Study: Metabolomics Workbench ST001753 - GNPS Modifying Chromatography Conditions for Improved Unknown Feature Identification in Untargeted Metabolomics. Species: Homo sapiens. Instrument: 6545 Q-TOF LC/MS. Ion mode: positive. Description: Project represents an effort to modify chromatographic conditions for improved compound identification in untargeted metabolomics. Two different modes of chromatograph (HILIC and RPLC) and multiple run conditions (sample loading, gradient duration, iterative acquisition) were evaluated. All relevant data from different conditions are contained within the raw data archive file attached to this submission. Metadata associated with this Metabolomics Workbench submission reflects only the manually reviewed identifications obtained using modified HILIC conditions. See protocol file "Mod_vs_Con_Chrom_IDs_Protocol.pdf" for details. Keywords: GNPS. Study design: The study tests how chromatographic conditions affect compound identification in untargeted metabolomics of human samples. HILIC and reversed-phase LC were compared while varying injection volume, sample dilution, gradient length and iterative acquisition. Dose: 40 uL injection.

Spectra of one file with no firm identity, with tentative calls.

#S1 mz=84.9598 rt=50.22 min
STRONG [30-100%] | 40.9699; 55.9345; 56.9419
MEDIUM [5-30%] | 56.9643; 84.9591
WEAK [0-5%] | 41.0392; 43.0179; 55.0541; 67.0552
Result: Likely inorganic or metal-containing ion.

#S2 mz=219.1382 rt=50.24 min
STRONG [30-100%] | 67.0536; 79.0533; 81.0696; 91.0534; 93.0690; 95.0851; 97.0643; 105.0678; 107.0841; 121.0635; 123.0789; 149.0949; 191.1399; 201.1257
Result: Fragments with one fitting formula: 95.0851 C7H11+, 91.0534 C7H7+, 81.0696 C6H9+, 67.0536 C5H7+. Often a marker: 91.0534 (benzyl or tropylium); isomers are possible.

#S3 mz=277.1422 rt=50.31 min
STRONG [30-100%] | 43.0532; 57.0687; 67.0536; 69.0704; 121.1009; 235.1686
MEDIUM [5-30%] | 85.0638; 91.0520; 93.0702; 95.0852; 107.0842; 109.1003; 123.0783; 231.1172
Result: Fragments with one fitting formula: 121.1009 C9H13+, 109.1003 C8H13+, 95.0852 C7H11+, 93.0702 C7H9+, 69.0704 C5H9+, 67.0536 C5H7+.

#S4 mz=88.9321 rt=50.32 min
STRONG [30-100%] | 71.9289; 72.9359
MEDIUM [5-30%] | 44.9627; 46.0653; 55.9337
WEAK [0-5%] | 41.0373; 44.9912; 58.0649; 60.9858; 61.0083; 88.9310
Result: Likely inorganic or metal-containing ion.

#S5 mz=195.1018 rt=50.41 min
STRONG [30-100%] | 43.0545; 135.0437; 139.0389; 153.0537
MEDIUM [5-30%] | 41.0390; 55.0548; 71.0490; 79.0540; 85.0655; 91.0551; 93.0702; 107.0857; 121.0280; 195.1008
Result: Likely formula C11H14O3 ([M+H]+, ion C11H15O3+).
Peak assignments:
- m/z 195.1008 C11H15O3+ (precursor)
- m/z 153.0537 C8H9O3+ (loss of C3H6)
- m/z 139.0389 C7H7O3+ (loss of C4H8)
- m/z 135.0437 C8H7O2+ (loss of C3H8O)
- m/z 121.0280 C7H5O2+ (loss of C4H10O)
- m/z 107.0857 C8H11+ (loss of C3H4O3)
- m/z 93.0702 C7H9+
- m/z 91.0551 C7H7+
- m/z 85.0655 C5H9O+
- m/z 79.0540 C6H7+
- m/z 71.0490 C4H7O+
- m/z 55.0548 C4H7+
- m/z 43.0545 C3H7+
- m/z 41.0390 C3H5+

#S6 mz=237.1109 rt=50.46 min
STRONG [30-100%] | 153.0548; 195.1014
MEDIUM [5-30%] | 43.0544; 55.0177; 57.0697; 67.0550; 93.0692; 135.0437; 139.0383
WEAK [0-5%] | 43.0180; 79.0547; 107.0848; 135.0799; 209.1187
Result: Likely formula C13H16O4 ([M+H]+, ion C13H17O4+).
Peak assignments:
- m/z 195.1014 C11H15O3+ (loss of C2H2O)
- m/z 153.0548 C8H9O3+ (loss of C5H8O)
- m/z 139.0383 C7H7O3+ (loss of C6H10O)
- m/z 135.0437 C8H7O2+
- m/z 107.0848 C8H11+
- m/z 93.0692 C7H9+
- m/z 79.0547 C6H7+
- m/z 67.0550 C5H7+
- m/z 57.0697 C4H9+
- m/z 55.0177 C3H3O+
- m/z 43.0544 C3H7+
- m/z 43.0180 C2H3O+

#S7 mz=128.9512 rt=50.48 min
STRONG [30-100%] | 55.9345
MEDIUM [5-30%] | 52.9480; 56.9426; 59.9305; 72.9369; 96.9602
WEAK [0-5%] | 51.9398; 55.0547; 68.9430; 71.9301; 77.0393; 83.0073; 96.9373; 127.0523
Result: Likely inorganic or metal-containing ion.

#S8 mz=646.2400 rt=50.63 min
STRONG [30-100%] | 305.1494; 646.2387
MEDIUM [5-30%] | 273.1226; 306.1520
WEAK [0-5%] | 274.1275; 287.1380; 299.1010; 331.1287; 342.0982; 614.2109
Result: Unknown.

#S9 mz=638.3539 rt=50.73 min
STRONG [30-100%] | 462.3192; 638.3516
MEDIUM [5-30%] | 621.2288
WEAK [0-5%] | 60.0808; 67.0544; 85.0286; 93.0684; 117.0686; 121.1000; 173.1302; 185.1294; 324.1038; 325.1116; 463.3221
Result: Mass differences fit C6H8O6 to 462.3192. Fragments with one fitting formula: 85.0286 C4H5O2+.

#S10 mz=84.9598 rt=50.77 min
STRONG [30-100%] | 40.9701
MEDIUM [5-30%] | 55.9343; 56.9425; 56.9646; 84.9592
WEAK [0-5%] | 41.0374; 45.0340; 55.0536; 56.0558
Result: Likely inorganic or metal-containing ion.

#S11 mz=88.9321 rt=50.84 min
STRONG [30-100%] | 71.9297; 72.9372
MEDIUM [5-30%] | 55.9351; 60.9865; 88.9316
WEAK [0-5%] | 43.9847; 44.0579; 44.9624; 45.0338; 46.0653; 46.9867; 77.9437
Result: Likely inorganic or metal-containing ion.

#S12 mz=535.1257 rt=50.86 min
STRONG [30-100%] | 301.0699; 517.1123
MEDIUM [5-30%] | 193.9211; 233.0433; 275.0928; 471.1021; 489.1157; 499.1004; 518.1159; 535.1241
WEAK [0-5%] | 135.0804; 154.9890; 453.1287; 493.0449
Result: Formula candidates: C24H22F3N4O5S+, score 0.22. Mass differences fit H2O to 517.1123.

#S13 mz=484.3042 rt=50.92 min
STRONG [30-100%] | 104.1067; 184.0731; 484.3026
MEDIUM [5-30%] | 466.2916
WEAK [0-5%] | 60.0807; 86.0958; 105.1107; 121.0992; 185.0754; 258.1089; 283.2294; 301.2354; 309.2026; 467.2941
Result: Tentatively the lipid LPC 14:0;O (C22H46NO8P, [M+H]+).
Peak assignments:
- m/z 484.3026 C22H47NO8P+ (precursor)
- m/z 466.2916 C22H45NO7P+ (loss of H2O)
- m/z 184.0731 C5H15NO4P+
- m/z 104.1067 C5H14NO+
- m/z 86.0958 C5H12N+

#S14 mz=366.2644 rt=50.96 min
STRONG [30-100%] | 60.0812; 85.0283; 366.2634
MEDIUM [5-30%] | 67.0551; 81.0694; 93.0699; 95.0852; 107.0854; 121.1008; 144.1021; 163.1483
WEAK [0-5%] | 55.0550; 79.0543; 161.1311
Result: Tentatively the lipid CAR 14:3 (C21H35NO4, [M+H]+).
Peak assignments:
- m/z 366.2634 C21H36NO4+ (precursor)
- m/z 163.1483 C12H19+
- m/z 144.1021 C7H14NO2+
- m/z 121.1008 C9H13+
- m/z 107.0854 C8H11+
- m/z 95.0852 C7H11+
- m/z 93.0699 C7H9+
- m/z 85.0283 C4H5O2+
- m/z 81.0694 C6H9+
- m/z 67.0551 C5H7+
- m/z 60.0812 C3H10N+
- m/z 55.0550 C4H7+

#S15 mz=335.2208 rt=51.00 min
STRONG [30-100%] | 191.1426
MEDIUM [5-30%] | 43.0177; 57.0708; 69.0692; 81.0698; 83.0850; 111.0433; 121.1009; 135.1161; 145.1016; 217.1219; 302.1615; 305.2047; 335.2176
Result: Ion formula probably C20H31O4+.
Peak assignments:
- m/z 335.2176 C20H31O4+ (precursor)
- m/z 217.1219 C14H17O2+
- m/z 191.1426 C13H19O+
- m/z 145.1016 C11H13+
- m/z 135.1161 C10H15+
- m/z 121.1009 C9H13+
- m/z 111.0433 C6H7O2+
- m/z 83.0850 C6H11+
- m/z 81.0698 C6H9+
- m/z 69.0692 C5H9+
- m/z 57.0708 C4H9+
- m/z 43.0177 C2H3O+
